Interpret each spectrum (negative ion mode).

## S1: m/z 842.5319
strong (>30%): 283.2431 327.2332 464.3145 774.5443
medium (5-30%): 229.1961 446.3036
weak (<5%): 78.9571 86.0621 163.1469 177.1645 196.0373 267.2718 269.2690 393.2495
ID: A weak lead: PE O-40:7, C45H78NO7P, [M-H+HCOONa]-. Another ion of the same compound would help confirm this. Estimated probability 0.53. Observed at 601 s. Collision energy 25.
Annotated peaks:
229.1961: C17H25-
283.2431: C21H31-
327.2332: C22H31O2-
774.5443: C45H77NO7P-

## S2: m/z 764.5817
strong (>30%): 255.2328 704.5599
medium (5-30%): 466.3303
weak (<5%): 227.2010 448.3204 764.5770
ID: Ion C41H83NO9P-, likely [M+HCOO]- of C40H82NO7P; structure open. Likely class: Glycerophospholipids. Estimated probability 0.98. Observed at 609 s. Collision energy 25.
Annotated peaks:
227.2010: C14H27O2-
255.2328: C16H31O2-
466.3303: C23H49NO6P-
704.5599: C39H79NO7P-
764.5770: precursor

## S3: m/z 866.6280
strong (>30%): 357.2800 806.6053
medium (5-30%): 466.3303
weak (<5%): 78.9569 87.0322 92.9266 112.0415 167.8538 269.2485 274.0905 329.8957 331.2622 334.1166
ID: A weak lead: PC O-40:5, C48H88NO7P, [M+HCOO]-. Estimated probability 0.63. Observed at 607 s. Collision energy 25.
Annotated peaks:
269.2485: C17H33O2-
357.2800: C24H37O2-
466.3303: C23H49NO6P-
806.6053: C47H85NO7P-

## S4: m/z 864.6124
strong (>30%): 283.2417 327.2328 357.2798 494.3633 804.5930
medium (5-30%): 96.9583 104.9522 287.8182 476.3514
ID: Probably PC O-40:6, C48H86NO7P, as [M+HCOO]-. Estimated probability 0.71. Observed at 597 s. Collision energy 25.
Annotated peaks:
327.2328: C22H31O2-
357.2798: C24H37O2-
476.3514: C25H51NO5P-
494.3633: C32H48NO3-
804.5930: C47H83NO7P-

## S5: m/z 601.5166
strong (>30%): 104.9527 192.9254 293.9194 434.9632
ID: Reads as inorganic or metal-containing ion. Estimated probability 0.65. Observed at 600 s. Collision energy 25.

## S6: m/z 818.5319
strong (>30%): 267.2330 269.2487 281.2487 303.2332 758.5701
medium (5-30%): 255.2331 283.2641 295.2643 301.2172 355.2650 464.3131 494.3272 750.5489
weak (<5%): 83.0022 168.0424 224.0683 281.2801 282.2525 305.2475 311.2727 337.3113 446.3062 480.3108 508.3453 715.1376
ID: Probably PE O-38:5, C43H78NO7P, as [M-H+HCOONa]-. Another ion of the same compound would help confirm this. Estimated probability 0.74. The spectrum may be mixed. Observed at 613 s. Collision energy 25.
Annotated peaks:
255.2331: C16H31O2-
267.2330: C17H31O2-
269.2487: C17H33O2-
281.2487: C18H33O2-
283.2641: C18H35O2-
295.2643: C19H35O2-
301.2172: C20H29O2-
303.2332: C20H31O2-
305.2475: C20H33O2-
355.2650: C24H35O2-

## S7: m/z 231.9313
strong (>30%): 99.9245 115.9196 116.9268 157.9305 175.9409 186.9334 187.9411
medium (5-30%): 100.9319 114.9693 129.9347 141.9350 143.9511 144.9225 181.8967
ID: Reads as inorganic or metal-containing ion. Estimated probability 0.80. Observed at 591 s. Collision energy 25.

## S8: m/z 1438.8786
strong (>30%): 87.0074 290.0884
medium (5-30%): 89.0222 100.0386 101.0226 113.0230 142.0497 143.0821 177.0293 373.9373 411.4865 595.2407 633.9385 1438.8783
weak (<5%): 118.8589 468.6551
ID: Tentatively GM2 d20:1/20:0, CCCCCCCCCCCCCCCC=CC(O)C(COC1OC(CO)C(OC2OC(CO)C(OC3OC(CO)C(O)C(O)C3NC(C)=O)C(OC3(C(=O)O)CC(O)C(NC(C)=O)C(C(O)C(O)CO)O3)C2O)C(O)C1O)NC(=O)CCCCCCCCCCCCCCCCCCC or a related isomer (C71H129N3O26, [M-H]-). Estimated probability 0.52. Observed at 591 s. Collision energy 25.
Possible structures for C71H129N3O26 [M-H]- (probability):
GM2 d18:1/22:0, CCCCCCCCCCCCCC=CC(O)C(COC1OC(CO)C(OC2OC(CO)C(OC3OC(CO)C(O)C(O)C3NC(C)=O)C(OC3(C(=O)O)CC(O)C(NC(C)=O)C(C(O)C(O)CO)O3)C2O)C(O)C1O)NC(=O)CCCCCCCCCCCCCCCCCCCCC 0.30
GM2 d20:1/20:0, CCCCCCCCCCCCCCCC=CC(O)C(COC1OC(CO)C(OC2OC(CO)C(OC3OC(CO)C(O)C(O)C3NC(C)=O)C(OC3(C(=O)O)CC(O)C(NC(C)=O)C(C(O)C(O)CO)O3)C2O)C(O)C1O)NC(=O)CCCCCCCCCCCCCCCCCCC 0.08
not listed 0.62
Annotated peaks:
113.0230: C3H3N3O2-•
143.0821: C6H11N2O2-
290.0884: C11H16NO8-
1438.8783: precursor

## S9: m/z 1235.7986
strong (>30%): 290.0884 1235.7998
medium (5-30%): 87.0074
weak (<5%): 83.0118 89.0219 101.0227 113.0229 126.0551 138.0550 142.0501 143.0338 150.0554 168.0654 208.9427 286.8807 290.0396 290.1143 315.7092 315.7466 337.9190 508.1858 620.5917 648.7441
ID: Tentative composition C63H115N2O21-. This scan alone may not settle the call. Estimated probability 0.70. Observed at 598 s. Collision energy 25.
Possible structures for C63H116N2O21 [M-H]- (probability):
GM3 d18:1/22:0, CCCCCCCCCCCCCC=CC(O)C(COC1OC(CO)C(OC2OC(CO)C(O)C(OC3(C(=O)O)CC(O)C(NC(C)=O)C(C(O)C(O)CO)O3)C2O)C(O)C1O)NC(=O)CCCCCCCCCCCCCCCCCCCCC 0.24
GM3 d20:1/20:0, CCCCCCCCCCCCCCCC=CC(O)C(COC1OC(CO)C(OC2OC(CO)C(O)C(OC3(C(=O)O)CC(O)C(NC(C)=O)C(C(O)C(O)CO)O3)C2O)C(O)C1O)NC(=O)CCCCCCCCCCCCCCCCCCC 0.07
GM3 d18:0/22:1, CCCCCCCCC=CCCCCCCCCCCCC(=O)NC(COC1OC(CO)C(OC2OC(CO)C(O)C(OC3(C(=O)O)CC(O)C(NC(C)=O)C(C(O)C(O)CO)O3)C2O)C(O)C1O)C(O)CCCCCCCCCCCCCCC 0.05
GM3 d20:0/20:1, CCCCCCCCC=CCCCCCCCCCC(=O)NC(COC1OC(CO)C(OC2OC(CO)C(O)C(OC3(C(=O)O)CC(O)C(NC(C)=O)C(C(O)C(O)CO)O3)C2O)C(O)C1O)C(O)CCCCCCCCCCCCCCCCC 0.04
not listed 0.60
Annotated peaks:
290.0884: C11H16NO8-
1235.7998: precursor

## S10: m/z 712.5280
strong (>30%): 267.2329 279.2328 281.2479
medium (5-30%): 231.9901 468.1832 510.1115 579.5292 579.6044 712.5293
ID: Tentative composition C40H75NO7P-. Observed at 592 s. Collision energy 25.
Annotated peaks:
267.2329: C17H31O2-
279.2328: C18H31O2-
281.2479: C18H33O2-
712.5293: precursor

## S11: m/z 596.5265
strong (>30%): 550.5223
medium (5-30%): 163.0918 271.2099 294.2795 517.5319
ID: Ion formula C36H70NO5-; adduct and structure open. Observed at 608 s. Collision energy 25.

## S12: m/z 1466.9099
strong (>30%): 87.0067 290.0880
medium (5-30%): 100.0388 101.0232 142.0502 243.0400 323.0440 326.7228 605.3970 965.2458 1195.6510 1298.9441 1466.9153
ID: Tentatively GM2 d20:1/22:0, CCCCCCCCCCCCCCCC=CC(O)C(COC1OC(CO)C(OC2OC(CO)C(OC3OC(CO)C(O)C(O)C3NC(C)=O)C(OC3(C(=O)O)CC(O)C(NC(C)=O)C(C(O)C(O)CO)O3)C2O)C(O)C1O)NC(=O)CCCCCCCCCCCCCCCCCCCCC or a related isomer (C73H133N3O26, [M-H]-). Estimated probability 0.51. Observed at 608 s. Collision energy 25.
Possible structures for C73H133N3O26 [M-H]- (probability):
GM2 d18:1/24:0, CCCCCCCCCCCCCC=CC(O)C(COC1OC(CO)C(OC2OC(CO)C(OC3OC(CO)C(O)C(O)C3NC(C)=O)C(OC3(C(=O)O)CC(O)C(NC(C)=O)C(C(O)C(O)CO)O3)C2O)C(O)C1O)NC(=O)CCCCCCCCCCCCCCCCCCCCCCC 0.30
GM2 d20:1/22:0, CCCCCCCCCCCCCCCC=CC(O)C(COC1OC(CO)C(OC2OC(CO)C(OC3OC(CO)C(O)C(O)C3NC(C)=O)C(OC3(C(=O)O)CC(O)C(NC(C)=O)C(C(O)C(O)CO)O3)C2O)C(O)C1O)NC(=O)CCCCCCCCCCCCCCCCCCCCC 0.07
not listed 0.63
Annotated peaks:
142.0502: C6H8NO3-
290.0880: C11H16NO8-
323.0440: C17H9NO6-•
1195.6510: C58H99O25-
1466.9153: precursor

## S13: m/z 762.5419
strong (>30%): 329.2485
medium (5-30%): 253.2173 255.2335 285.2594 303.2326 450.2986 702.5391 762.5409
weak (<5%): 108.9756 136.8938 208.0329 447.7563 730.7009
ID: Tentative composition C44H77NO7P-. Estimated probability 0.66. Observed at 590 s. Collision energy 25.
Annotated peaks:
253.2173: C16H29O2-
255.2335: C16H31O2-
285.2594: C21H33-
303.2326: C20H31O2-
329.2485: C22H33O2-
450.2986: C22H45NO6P-
762.5409: precursor

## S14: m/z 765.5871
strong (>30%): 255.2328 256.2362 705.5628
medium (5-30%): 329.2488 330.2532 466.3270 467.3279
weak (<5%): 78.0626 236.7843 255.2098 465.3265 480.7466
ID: Tentative composition C41H83NO9P-. What was isolated is the M+1 isotope of that ion. Observed at 605 s. Collision energy 25.

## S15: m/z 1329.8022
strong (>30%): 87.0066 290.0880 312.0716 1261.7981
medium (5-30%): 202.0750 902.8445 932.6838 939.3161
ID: Tentatively CCCCCCCCCC=CCCCCCCCCCCCCC(=O)NC(COC1OC(CO)C(OC2OC(CO)C(O)C(OC3(C(=O)O)CC(O)C(NC(C)=O)C(C(O)C(O)CO)O3)C2O)C(O)C1O)C(O)C=CCCCCCCCCCCCCC or a related isomer (C65H118N2O21, [M-H+HCOONa]-). Likely class: Sphingolipids. Another ion of the same compound would help confirm this. Estimated probability 0.51. Observed at 597 s. Collision energy 25.
Annotated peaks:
87.0066: CH4NaO3-
202.0750: C11H10N2O2-•
290.0880: C11H16NO8-
312.0716: C13H14NO8-
932.6838: C54H94NO11-
1261.7981: C64H118NaO22-

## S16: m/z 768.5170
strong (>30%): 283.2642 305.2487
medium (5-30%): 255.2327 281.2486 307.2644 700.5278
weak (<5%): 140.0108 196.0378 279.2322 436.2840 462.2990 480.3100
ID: Probably PE O-34:2, C39H76NO7P, as [M-H+HCOONa]-. Another ion of the same compound would help confirm this. Estimated probability 0.89. The spectrum may be mixed. Observed at 617 s. Collision energy 25.
Annotated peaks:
255.2327: C16H31O2-
281.2486: C18H33O2-
283.2642: C18H35O2-
305.2487: C20H33O2-
307.2644: C20H35O2-
480.3100: C23H47NO7P-

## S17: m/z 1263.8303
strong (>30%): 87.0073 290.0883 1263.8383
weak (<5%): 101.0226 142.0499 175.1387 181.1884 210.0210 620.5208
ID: Ion C65H119N2O21-, likely [M-H]- of C65H120N2O21; structure open. Likely class: Sphingolipids. Estimated probability 0.91. Observed at 616 s. Collision energy 25.
Possible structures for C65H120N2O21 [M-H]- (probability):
GM3 d18:1/24:0, CCCCCCCCCCCCCC=CC(O)C(COC1OC(CO)C(OC2OC(CO)C(O)C(OC3(C(=O)O)CC(O)C(NC(C)=O)C(C(O)C(O)CO)O3)C2O)C(O)C1O)NC(=O)CCCCCCCCCCCCCCCCCCCCCCC 0.28
GM3 d20:1/22:0, CCCCCCCCCCCCCCCC=CC(O)C(COC1OC(CO)C(OC2OC(CO)C(O)C(OC3(C(=O)O)CC(O)C(NC(C)=O)C(C(O)C(O)CO)O3)C2O)C(O)C1O)NC(=O)CCCCCCCCCCCCCCCCCCCCC 0.10
not listed 0.62
Annotated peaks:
290.0883: C11H16NO8-
1263.8383: precursor

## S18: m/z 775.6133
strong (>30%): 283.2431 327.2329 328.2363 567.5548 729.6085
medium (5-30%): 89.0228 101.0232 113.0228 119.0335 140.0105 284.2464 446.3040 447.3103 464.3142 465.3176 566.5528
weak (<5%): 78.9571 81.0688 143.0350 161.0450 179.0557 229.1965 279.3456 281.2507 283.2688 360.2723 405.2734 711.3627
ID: Ion formula C43H84NO10-; adduct and structure open. What was isolated is the M+1 isotope of that ion. The spectrum may be mixed. Observed at 610 s. Collision energy 25.

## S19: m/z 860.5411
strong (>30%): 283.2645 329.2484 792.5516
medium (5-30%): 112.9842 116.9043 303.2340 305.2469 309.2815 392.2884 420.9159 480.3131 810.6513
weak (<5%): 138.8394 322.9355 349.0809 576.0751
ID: Probably PE 40:5, C45H80NO8P, as [M-H+HCOONa]-. Another ion of the same compound would help confirm this. Estimated probability 0.76. Observed at 594 s. Collision energy 25.
Annotated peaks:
283.2645: C18H35O2-
305.2469: C18H34NaO2-
329.2484: C22H33O2-

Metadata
Organism or sample type: Homo sapiens
MS platform: Thermo Q Exactive Orbitrap
Preparation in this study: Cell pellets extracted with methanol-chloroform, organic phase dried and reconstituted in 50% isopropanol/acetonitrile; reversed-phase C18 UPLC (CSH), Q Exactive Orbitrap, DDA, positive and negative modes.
Sample: extract: methanol-chloroform lipid extraction; genotype: STBD1 knockdown (shSTBD1); medium: DMEM with 10% fetal bovine serum; material: renal cancer cells; strain: RCC4; method: negative ion mode
Study: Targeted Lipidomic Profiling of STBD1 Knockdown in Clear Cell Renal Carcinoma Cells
